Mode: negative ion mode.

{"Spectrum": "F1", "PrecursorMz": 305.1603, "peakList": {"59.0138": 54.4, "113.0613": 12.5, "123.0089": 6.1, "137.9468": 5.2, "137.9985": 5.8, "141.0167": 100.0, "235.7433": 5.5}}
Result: Best ion formula, uncertain: C14H25O7-. A better scan would help confirm this. Some main peaks are unassigned, so the spectrum may be mixed. The spectrum may be mixed. Eluted at 19.4 min. Energy setting: 30.

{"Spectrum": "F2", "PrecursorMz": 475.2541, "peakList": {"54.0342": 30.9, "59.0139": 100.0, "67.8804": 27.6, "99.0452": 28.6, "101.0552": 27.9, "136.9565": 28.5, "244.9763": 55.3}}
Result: Best ion formula, uncertain: C23H39O10-. A better scan would help confirm this. Eluted at 19.4 min. Energy setting: 30.

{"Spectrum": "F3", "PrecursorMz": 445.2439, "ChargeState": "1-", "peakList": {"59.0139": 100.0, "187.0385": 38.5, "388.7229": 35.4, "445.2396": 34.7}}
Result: Best ion formula, uncertain: C22H37O9-. A better scan would help confirm this. The spectrum may be mixed. Eluted at 19.4 min. Energy setting: 30.

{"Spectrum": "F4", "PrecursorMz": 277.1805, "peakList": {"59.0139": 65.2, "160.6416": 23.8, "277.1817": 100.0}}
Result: The ion is C17H25O3-. A better scan would help confirm this. The spectrum may be mixed. Eluted at 19.4 min. Energy setting: 30.

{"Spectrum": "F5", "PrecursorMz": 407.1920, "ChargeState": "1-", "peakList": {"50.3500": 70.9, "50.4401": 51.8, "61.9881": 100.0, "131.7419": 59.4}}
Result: Best ion formula, uncertain: C18H31O10-. A better scan would help confirm this. Some main peaks are unassigned, so the spectrum may be mixed. Eluted at 19.4 min. Energy setting: 30.

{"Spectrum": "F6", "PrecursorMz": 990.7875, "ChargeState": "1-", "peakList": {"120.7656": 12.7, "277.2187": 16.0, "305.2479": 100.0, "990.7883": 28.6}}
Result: Best ion formula, uncertain: C59H109NO8P-. A better scan would help confirm this. Eluted at 19.4 min. Energy setting: 30.
Candidates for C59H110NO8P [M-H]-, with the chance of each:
CCC=CCC=CCC=CCCCCCCCCCC(=O)OC(COC=CCCCCCCCCCCCCCCCCCC)COP(=O)(O)OCCNC(=O)CCCCCCCCCCCCC: 0.03
CCC=CCC=CCC=CCCCCCCCCCC(=O)OC(COC=CCCCCCCCCCCCCCCCCCCCC)COP(=O)(O)OCCNC(=O)CCCCCCCCCCC: 0.03
CCC=CCC=CCC=CCCCCCCCCCC(=O)OC(COC=CCCCCCCCCCCCCCCCCCCCCCC)COP(=O)(O)OCCNC(=O)CCCCCCCCC: 0.03
CCC=CCC=CCC=CCCCCCCCCCC(=O)OC(COC=CCCCCCCCCCCCCCCCCCCCCCCCCCC)COP(=O)(O)OCCNC(=O)CCCCC: 0.03
none of these: 0.88

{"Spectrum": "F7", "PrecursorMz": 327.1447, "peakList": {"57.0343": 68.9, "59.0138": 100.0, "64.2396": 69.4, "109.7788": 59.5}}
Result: The ion is C16H23O7-. This ion alone may not settle the call. The spectrum may be mixed. Eluted at 19.4 min. Energy setting: 30.

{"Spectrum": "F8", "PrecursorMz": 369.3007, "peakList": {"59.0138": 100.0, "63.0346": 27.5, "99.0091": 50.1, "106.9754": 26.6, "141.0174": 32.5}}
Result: Best ion formula, uncertain: C22H41O4-. The spectrum may be mixed. Eluted at 19.4 min. Energy setting: 30.

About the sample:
Species: Caenorhabditis elegans
MS platform: Thermo Orbitrap ID-X Tribrid
Medium: NGM plates with OP50, 51 mM NaCl
Method: negative mode lipidomics, C18
Material: whole worms (day 1 adults)
Genotype: osm-8(dr170) mutant
Time: day 1 adult
Sample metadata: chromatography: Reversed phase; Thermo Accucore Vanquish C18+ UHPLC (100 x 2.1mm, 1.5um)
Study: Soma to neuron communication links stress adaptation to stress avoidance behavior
